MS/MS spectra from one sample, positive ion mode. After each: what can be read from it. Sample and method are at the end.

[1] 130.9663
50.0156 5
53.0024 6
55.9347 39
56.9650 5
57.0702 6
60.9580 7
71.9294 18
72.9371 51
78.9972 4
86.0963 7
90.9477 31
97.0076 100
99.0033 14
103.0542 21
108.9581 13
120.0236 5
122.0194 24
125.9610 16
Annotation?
Reads as iron adduct ion (FeC2H5NO2+). Estimated probability 0.97. Retention 182 s.

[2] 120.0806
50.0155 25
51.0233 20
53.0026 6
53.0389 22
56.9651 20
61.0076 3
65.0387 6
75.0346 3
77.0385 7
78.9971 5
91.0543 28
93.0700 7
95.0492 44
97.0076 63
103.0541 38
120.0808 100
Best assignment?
The ion is C8H10N+. May be an in-source fragment. Estimated probability 1.00. Retention 181 s.
Peak assignments: 50.0155: C4H2+•; 51.0233: C4H3+ loss of C4H7N; 53.0389: C4H5+ loss of C4H5N; 65.0387: C5H5+ loss of C3H5N; 77.0385: C6H5+ loss of C2H5N; 91.0543: C7H7+ loss of CH3N; 93.0700: C7H9+ loss of HCN; 103.0541: C8H7+ loss of NH3; 120.0808: C8H10N+ (precursor)

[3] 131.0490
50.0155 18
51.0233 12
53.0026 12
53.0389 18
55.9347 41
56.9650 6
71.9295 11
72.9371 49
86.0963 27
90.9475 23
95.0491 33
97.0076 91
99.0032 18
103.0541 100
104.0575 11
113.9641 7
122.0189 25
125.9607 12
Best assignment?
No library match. No confident formula. Mass differences fit CO to 103.0541, C6H6 to 53.0026. Low-mass fragments fit 103.0541 C8H7+, 53.0389 C4H5+, 51.0233 C4H3+. Retention 183 s.

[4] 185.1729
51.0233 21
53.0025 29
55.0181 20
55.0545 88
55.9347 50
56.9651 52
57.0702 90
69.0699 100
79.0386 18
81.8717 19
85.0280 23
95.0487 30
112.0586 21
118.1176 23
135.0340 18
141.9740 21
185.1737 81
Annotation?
The ion is C11H22NO+. The selected precursor is its M+1 isotope peak. Estimated probability 0.91. Retention 181 s.

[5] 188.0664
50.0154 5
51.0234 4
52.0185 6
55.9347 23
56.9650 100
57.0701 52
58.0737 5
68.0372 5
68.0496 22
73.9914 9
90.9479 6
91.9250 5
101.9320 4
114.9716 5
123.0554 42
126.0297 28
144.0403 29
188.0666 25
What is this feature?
Tentative composition C6H10N3O4+. Retention 181 s.

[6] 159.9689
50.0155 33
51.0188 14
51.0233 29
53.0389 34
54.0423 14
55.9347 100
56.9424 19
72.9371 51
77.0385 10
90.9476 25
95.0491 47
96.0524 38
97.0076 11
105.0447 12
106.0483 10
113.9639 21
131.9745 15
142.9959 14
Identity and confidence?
Reads as iron adduct ion (FeC3H6NO3+). Estimated probability 0.97. Retention 182 s.

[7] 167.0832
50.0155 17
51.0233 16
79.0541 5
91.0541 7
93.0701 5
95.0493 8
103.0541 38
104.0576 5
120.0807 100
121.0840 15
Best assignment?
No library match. No confident formula. Low-mass fragments fit 120.0807 C8H10N+, 103.0541 C8H7+, 95.0493 C6H7O+, 93.0701 C7H9+, 91.0541 C7H7+, 51.0233 C4H3+. Retention 184 s.

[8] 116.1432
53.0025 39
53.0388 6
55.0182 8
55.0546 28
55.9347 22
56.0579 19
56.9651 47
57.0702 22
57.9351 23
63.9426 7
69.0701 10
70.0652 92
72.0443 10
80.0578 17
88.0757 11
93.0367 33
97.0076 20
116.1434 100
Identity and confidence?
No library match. No confident formula. Mass differences fit C3H9N to 57.0702. Low-mass fragments fit 57.0702 C4H9+. Retention 184 s.

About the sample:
Sample origin: Homo sapiens
Instrument: Q Exactive
Material: plasma
Clinical group: first episode psychosis
Study: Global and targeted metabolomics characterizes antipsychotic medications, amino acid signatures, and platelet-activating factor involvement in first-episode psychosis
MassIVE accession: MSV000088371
